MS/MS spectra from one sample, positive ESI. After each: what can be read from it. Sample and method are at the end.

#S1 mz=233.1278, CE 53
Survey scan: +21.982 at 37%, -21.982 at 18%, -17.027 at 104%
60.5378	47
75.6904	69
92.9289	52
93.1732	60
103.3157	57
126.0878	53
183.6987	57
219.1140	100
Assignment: Best ion formula, uncertain: C13H17N2O2+. Much of the strong signal is not assigned to this ion. Eluted at 65 s.

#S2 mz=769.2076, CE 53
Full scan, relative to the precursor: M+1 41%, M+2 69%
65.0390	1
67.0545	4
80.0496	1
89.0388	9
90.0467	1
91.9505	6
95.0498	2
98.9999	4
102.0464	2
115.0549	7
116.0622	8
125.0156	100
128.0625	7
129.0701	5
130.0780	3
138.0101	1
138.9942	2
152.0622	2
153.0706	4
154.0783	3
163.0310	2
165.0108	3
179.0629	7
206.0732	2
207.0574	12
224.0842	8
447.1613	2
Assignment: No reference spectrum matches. No formula scored well. Eluted at 116 s.

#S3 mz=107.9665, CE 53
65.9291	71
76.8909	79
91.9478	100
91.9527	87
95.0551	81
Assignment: Reads as inorganic or metal-containing ion. The spectrum may be mixed. Eluted at 18 s.

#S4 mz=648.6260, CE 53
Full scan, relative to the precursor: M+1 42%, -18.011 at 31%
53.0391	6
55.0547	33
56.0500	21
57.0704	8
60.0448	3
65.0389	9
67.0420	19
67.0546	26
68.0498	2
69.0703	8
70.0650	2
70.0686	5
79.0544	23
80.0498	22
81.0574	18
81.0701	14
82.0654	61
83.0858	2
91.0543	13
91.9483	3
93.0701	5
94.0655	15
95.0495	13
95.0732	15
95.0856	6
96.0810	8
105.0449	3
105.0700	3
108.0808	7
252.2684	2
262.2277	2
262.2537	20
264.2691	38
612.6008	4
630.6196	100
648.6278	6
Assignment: Probably Cer 42:2;O2, C42H81NO3, as [M+H]+. Eluted at 56 s.
Annotated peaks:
53.0391 = C4H5+
55.0547 = C4H7+
56.0500 = C3H6N+
57.0704 = C4H9+
65.0389 = C5H5+
67.0546 = C5H7+
69.0703 = C5H9+
79.0544 = C6H7+
80.0498 = C5H6N+
81.0701 = C6H9+
82.0654 = C5H8N+
91.0543 = C7H7+
93.0701 = C7H9+
94.0655 = C6H8N+
95.0495 = C6H7O+
95.0856 = C7H11+
96.0810 = C6H10N+
108.0808 = C7H10N+
262.2537 = C18H32N+
264.2691 = C18H34N+
630.6196 = C42H80NO2+ (loss of H2O)
648.6278 = C42H82NO3+ (precursor)

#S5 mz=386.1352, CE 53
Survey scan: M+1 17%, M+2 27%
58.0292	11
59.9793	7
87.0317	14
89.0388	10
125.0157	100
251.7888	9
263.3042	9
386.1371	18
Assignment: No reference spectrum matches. Ranked ion formulas (unconfirmed): C17H25NO7P+ 0.22; C18H25ClNO6+ 0.09. Eluted at 152 s.

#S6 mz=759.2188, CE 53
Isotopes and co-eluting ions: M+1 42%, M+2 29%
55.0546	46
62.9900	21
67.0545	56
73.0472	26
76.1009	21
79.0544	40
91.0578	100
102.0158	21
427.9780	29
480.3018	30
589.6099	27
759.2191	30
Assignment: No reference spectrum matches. No formula scored well. Eluted at 56 s.

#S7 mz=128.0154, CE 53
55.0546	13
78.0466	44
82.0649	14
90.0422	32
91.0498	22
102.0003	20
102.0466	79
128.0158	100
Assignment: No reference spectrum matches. No formula scored well. The spectrum may be mixed. Eluted at 185 s.

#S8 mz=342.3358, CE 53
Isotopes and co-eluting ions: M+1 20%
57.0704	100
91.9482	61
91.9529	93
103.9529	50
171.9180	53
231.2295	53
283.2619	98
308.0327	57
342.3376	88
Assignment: Best ion formula, uncertain: C21H44NO2+. Much of the strong signal is not assigned to this ion. Eluted at 211 s.

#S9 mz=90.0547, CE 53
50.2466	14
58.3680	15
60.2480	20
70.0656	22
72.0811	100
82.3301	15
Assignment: Ion formula C3H8NO2+; adduct and structure open. Much of the strong signal is not assigned to this ion. Eluted at 210 s.

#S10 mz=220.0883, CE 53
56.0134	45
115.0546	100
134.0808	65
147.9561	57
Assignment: Ion formula C13H15ClN+; adduct and structure open. This scan alone may not settle the call. Much of the strong signal is not assigned to this ion. The spectrum may be mixed. Eluted at 83 s.

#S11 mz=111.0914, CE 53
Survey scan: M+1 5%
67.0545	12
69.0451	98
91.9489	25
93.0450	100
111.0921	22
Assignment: Ion formula C6H11N2+; adduct and structure open. Eluted at 77 s.

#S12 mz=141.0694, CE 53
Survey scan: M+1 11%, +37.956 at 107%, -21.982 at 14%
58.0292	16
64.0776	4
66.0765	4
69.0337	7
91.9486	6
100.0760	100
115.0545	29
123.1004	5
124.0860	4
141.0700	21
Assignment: Ion formula C11H9+; adduct and structure open. Possibly formed in the source. Much of the strong signal is not assigned to this ion. Eluted at 86 s.

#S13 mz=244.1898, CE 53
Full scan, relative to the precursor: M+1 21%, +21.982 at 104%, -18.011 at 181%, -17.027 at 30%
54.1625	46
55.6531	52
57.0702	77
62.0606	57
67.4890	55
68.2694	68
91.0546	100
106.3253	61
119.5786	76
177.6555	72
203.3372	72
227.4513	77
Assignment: Best ion formula, uncertain: C13H26NO3+. Much of the strong signal is not assigned to this ion. Eluted at 59 s.

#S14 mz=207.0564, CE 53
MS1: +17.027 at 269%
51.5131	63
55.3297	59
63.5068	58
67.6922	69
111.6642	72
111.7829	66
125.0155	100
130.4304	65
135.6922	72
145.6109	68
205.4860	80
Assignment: Best ion formula, uncertain: C12H12ClO+. This ion alone may not settle the call. Much of the strong signal is not assigned to this ion. Eluted at 22 s.

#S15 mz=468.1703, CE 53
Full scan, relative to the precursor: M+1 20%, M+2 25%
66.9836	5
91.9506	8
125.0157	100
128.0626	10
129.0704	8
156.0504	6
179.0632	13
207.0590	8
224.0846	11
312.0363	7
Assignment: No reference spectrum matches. No formula scored well. Eluted at 119 s.

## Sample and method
Source: Rattus norvegicus
Acquired on: Thermo Q Exactive Orbitrap
Preparation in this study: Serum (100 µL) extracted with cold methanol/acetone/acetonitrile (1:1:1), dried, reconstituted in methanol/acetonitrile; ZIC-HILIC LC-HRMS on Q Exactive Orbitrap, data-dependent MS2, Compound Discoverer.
Run details: health: control (group housed); treatment: vehicle (saline); time: 3 weeks treatment; material: serum; group: Control
Project: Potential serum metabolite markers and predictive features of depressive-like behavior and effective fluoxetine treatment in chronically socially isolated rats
